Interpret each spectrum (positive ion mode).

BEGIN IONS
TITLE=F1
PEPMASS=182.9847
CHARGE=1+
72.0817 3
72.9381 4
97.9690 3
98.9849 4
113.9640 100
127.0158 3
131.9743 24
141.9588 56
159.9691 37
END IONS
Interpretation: Likely inorganic or metal-containing ion. (p = 0.80). Elutes at 2 s.

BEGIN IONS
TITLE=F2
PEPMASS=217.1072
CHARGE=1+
83.9930 4
90.0142 5
111.0447 25 C6H7O2+
146.0510 4
155.0702 43 C8H11O3+ (loss of C2H6O2)
173.0809 81 C8H13O4+ (loss of C2H4O)
181.0876 5
199.0972 8 C10H15O4+ (loss of H2O)
217.1071 100 C10H17O5+ (precursor)
END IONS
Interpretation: Tentatively Lactone G (AA-DEG), O=C1CCCCC(=O)OCCOCCO1 (C10H16O5, [M+H]+). A better scan would help confirm this. (p = 0.58). Elutes at 12 s.
Chance of each structure for C10H16O5 [M+H]+: 58% Lactone G (AA-DEG), O=C1CCCCC(=O)OCCOCCO1; 42% none of these

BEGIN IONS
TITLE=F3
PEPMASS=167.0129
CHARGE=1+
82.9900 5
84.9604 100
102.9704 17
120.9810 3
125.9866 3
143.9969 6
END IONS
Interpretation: Likely inorganic or metal-containing ion. (p = 0.80). Elutes at 13 s.

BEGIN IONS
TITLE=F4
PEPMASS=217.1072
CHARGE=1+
71.0429 5
87.9366 5
89.0604 6 C4H9O2+
111.0445 8 C6H7O2+
155.0702 44 C8H11O3+ (loss of C2H6O2)
161.9888 6
173.0809 52 C8H13O4+ (loss of C2H4O)
217.1067 100 C10H17O5+ (precursor)
END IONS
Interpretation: Tentatively Lactone G (AA-DEG), O=C1CCCCC(=O)OCCOCCO1 (C10H16O5, [M+H]+). A better scan would help confirm this. (p = 0.58). Elutes at 23 s.
Chance of each structure for C10H16O5 [M+H]+: 58% Lactone G (AA-DEG), O=C1CCCCC(=O)OCCOCCO1; 42% none of these

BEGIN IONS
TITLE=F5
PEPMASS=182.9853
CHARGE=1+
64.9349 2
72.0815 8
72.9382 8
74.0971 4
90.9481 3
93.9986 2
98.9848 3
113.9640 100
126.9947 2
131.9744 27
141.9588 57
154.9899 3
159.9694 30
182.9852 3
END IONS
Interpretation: Likely inorganic or metal-containing ion. (p = 0.80). Elutes at 23 s.

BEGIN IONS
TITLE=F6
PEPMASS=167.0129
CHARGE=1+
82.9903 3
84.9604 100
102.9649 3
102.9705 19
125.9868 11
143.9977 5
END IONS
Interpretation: Likely inorganic or metal-containing ion. (p = 0.80). Elutes at 24 s.

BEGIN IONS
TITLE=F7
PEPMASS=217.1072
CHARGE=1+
63.9712 4
71.0941 5
111.0446 26 C6H7O2+
155.0706 33 C8H11O3+ (loss of C2H6O2)
173.0812 59 C8H13O4+ (loss of C2H4O)
199.0964 8 C10H15O4+ (loss of H2O)
201.0330 5
217.1075 100 C10H17O5+ (precursor)
END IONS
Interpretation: Tentatively Lactone G (AA-DEG), O=C1CCCCC(=O)OCCOCCO1 (C10H16O5, [M+H]+). A better scan would help confirm this. (p = 0.58). Elutes at 33 s.
Chance of each structure for C10H16O5 [M+H]+: 58% Lactone G (AA-DEG), O=C1CCCCC(=O)OCCOCCO1; 42% none of these

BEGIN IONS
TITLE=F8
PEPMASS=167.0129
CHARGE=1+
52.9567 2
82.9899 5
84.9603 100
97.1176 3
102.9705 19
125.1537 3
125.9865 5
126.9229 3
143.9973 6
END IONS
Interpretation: Likely inorganic or metal-containing ion. (p = 0.80). Elutes at 34 s.

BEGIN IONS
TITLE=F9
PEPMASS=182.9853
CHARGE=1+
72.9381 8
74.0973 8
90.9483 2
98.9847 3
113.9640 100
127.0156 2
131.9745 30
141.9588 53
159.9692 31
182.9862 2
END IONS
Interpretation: Likely inorganic or metal-containing ion. (p = 0.80). Elutes at 43 s.

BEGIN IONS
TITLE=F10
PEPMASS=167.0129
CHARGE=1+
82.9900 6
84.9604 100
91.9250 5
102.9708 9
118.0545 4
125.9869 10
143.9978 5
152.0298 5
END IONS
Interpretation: Likely inorganic or metal-containing ion. (p = 0.80). Elutes at 45 s.

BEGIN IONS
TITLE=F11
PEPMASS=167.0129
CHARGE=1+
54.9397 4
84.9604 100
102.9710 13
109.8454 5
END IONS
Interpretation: Likely inorganic or metal-containing ion. (p = 0.65). Elutes at 55 s.

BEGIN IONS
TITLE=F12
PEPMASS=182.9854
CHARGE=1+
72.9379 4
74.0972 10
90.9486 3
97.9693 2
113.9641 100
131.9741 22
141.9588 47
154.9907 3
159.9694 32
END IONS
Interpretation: Likely inorganic or metal-containing ion. (p = 0.80). Elutes at 64 s.

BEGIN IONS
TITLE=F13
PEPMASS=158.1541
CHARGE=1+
72.0816 11 C4H10N+ (loss of C5H10O)
98.0972 4 C6H12N+ (loss of C3H8O)
102.0921 21 C5H12NO+ (loss of C4H8)
125.0029 4
139.9415 3
158.1542 100 C9H20NO+ (precursor)
END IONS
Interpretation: C9H20NO+; most likely C9H19NO as [M+H]+. No structure assigned. (p = 0.90). Elutes at 65 s.

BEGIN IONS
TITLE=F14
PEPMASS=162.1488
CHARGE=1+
56.0505 2 C3H6N+
60.0817 1
70.9124 3
102.0918 40 C5H12NO+ (loss of C3H8O)
104.0711 31 C4H10NO2+ (loss of C4H10)
162.1490 100 C8H20NO2+ (precursor)
END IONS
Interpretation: C8H20NO2+; most likely C8H19NO2 as [M+H]+. No structure assigned. (p = 0.84). Elutes at 79 s.

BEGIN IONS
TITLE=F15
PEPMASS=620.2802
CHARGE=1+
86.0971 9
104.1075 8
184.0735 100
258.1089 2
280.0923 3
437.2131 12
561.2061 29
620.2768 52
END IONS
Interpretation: Fragments with one fitting formula: 104.1075 C5H14NO+, 86.0971 C5H12N+. No confident formula. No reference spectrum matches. Elutes at 82 s.

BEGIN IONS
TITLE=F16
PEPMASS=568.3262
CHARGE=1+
104.1075 13 C5H14NO+
184.0736 100
185.0771 3
568.3242 12 C26H51NO10P+ (precursor)
END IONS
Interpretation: Tentatively the lipid PC 18:1;O2 (C26H50NO10P, [M+H]+). (p = 0.88). Elutes at 103 s.

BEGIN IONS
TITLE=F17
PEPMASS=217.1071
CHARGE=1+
89.0604 7 C4H9O2+
111.0444 23 C6H7O2+
129.0548 10 C6H9O3+ (loss of C4H8O2)
147.0654 1
155.0704 41 C8H11O3+ (loss of C2H6O2)
173.0811 67 C8H13O4+ (loss of C2H4O)
199.0971 8 C10H15O4+ (loss of H2O)
217.1071 100 C10H17O5+ (precursor)
END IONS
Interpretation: Tentatively Lactone G (AA-DEG), O=C1CCCCC(=O)OCCOCCO1 (C10H16O5, [M+H]+). A better scan would help confirm this. (p = 0.58). Elutes at 117 s.
Chance of each structure for C10H16O5 [M+H]+: 58% Lactone G (AA-DEG), O=C1CCCCC(=O)OCCOCCO1; 42% none of these

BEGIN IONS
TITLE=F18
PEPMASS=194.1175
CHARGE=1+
58.0660 4 C3H8N+
66.0198 1
70.9692 11
81.0700 1 C6H9+
135.0442 10 C8H7O2+ (loss of C3H9N)
194.1180 100 C11H16NO2+ (precursor)
END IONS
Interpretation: C11H16NO2+; most likely C11H15NO2 as [M+H]+. No structure assigned. (p = 0.90). Elutes at 125 s.
Chance of each structure for C11H15NO2 [M+H]+: 35% 1,3-Benzodioxolylbutanamine, CCC(N)Cc1ccc2c(c1)OCO2; 4% CNC(C)Cc1cccc(C(=O)O)c1 (in silico); 3% CC(N)CCc1ccc2cc1OCO2; 58% none of these

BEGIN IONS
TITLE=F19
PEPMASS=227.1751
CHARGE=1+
50.0107 2
71.8917 2
100.1126 44 C6H14N+
209.1655 28 C12H21N2O+ (loss of H2O)
227.1758 100 C12H23N2O2+ (precursor)
END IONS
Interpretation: C12H23N2O2+; most likely C12H22N2O2 as [M+H]+. No structure assigned. (p = 0.88). Elutes at 148 s.

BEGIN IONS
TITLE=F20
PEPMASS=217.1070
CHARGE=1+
89.0603 6 C4H9O2+
101.0602 2
111.0446 22 C6H7O2+
129.0547 8 C6H9O3+ (loss of C4H8O2)
155.0704 42 C8H11O3+ (loss of C2H6O2)
173.0810 67 C8H13O4+ (loss of C2H4O)
199.0967 8 C10H15O4+ (loss of H2O)
217.1071 100 C10H17O5+ (precursor)
END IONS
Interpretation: Tentatively Lactone G (AA-DEG), O=C1CCCCC(=O)OCCOCCO1 (C10H16O5, [M+H]+). A better scan would help confirm this. (p = 0.58). Elutes at 156 s.
Chance of each structure for C10H16O5 [M+H]+: 58% Lactone G (AA-DEG), O=C1CCCCC(=O)OCCOCCO1; 42% none of these

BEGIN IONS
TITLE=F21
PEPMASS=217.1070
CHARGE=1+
83.0501 1
89.0601 5 C4H9O2+
101.0600 3 C5H9O2+
111.0444 22 C6H7O2+
129.0548 7 C6H9O3+ (loss of C4H8O2)
155.0703 41 C8H11O3+ (loss of C2H6O2)
173.0810 67 C8H13O4+ (loss of C2H4O)
199.0964 8 C10H15O4+ (loss of H2O)
217.1069 100 C10H17O5+ (precursor)
END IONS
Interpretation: Tentatively Lactone G (AA-DEG), O=C1CCCCC(=O)OCCOCCO1 (C10H16O5, [M+H]+). A better scan would help confirm this. (p = 0.58). Elutes at 167 s.
Chance of each structure for C10H16O5 [M+H]+: 58% Lactone G (AA-DEG), O=C1CCCCC(=O)OCCOCCO1; 42% none of these

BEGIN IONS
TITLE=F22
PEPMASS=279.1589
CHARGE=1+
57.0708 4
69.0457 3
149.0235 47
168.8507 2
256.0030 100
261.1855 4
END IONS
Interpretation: Ion formula C16H23O4+; adduct and structure open. Elutes at 172 s.

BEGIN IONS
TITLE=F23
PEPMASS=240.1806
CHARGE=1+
69.0458 7
89.0604 10 C4H9O2+
103.0759 11 C5H11O2+
195.1228 100 C8H19O5+ (loss of C2H7N)
END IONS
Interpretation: C10H26NO5+; most likely C10H22O5 as [M+NH4]+. No structure assigned. (p = 0.77). Elutes at 184 s.
Chance of each structure for C10H22O5 [M+NH4]+: 20% 3,6,9,12-Tetraoxatetradecan-1-ol, CCOCCOCCOCCOCCO; 5% Tetraglyme, COCCOCCOCCOCCOC; 75% none of these

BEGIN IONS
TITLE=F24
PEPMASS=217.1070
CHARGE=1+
89.0602 8 C4H9O2+
101.0600 2
111.0444 21 C6H7O2+
129.0547 7 C6H9O3+ (loss of C4H8O2)
155.0703 42 C8H11O3+ (loss of C2H6O2)
173.0810 59 C8H13O4+ (loss of C2H4O)
199.0969 9 C10H15O4+ (loss of H2O)
217.1070 100 C10H17O5+ (precursor)
END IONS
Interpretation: Tentatively Lactone G (AA-DEG), O=C1CCCCC(=O)OCCOCCO1 (C10H16O5, [M+H]+). A better scan would help confirm this. (p = 0.58). Elutes at 185 s.
Chance of each structure for C10H16O5 [M+H]+: 58% Lactone G (AA-DEG), O=C1CCCCC(=O)OCCOCCO1; 42% none of these

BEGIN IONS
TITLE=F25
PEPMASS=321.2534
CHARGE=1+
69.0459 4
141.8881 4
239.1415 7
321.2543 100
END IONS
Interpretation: Best ion formula, uncertain: C19H33N2O2+. Elutes at 189 s.

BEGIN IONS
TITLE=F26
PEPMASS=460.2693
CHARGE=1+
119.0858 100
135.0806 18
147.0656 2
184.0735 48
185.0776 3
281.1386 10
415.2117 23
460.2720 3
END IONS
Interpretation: Precursor loses C2H7N to 415.2117. Formula candidates: C26H38NO6+ 0.88. If C26H38NO6+: peaks explained: 415.2117 C24H31O6+, 281.1386 C15H21O5+, 135.0806 C9H11O+, 119.0858 C9H11+. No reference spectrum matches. Elutes at 190 s.

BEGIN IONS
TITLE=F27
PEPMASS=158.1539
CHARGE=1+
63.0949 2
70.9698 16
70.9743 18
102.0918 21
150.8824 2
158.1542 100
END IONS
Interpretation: C9H20NO+; most likely C9H19NO as [M+H]+. No structure assigned. Elutes at 192 s.

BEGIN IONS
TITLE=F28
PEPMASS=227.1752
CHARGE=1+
100.1126 47 C6H14N+
105.0974 1
209.1650 24 C12H21N2O+ (loss of H2O)
227.1756 100 C12H23N2O2+ (precursor)
END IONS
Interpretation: C12H23N2O2+; most likely C12H22N2O2 as [M+H]+. No structure assigned. (p = 0.89). Elutes at 199 s.

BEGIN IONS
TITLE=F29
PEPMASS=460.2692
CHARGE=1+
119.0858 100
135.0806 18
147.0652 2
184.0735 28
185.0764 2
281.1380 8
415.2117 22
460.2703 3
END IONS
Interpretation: Precursor loses C2H7N to 415.2117. Formula candidates: C26H38NO6+ 0.89. If C26H38NO6+: peaks explained: 415.2117 C24H31O6+, 281.1380 C15H21O5+, 135.0806 C9H11O+, 119.0858 C9H11+. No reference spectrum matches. Elutes at 201 s.

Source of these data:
Instrument: Q Exactive
Run type: standard
Method: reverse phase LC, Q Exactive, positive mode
Material: lipid standard mix
Title: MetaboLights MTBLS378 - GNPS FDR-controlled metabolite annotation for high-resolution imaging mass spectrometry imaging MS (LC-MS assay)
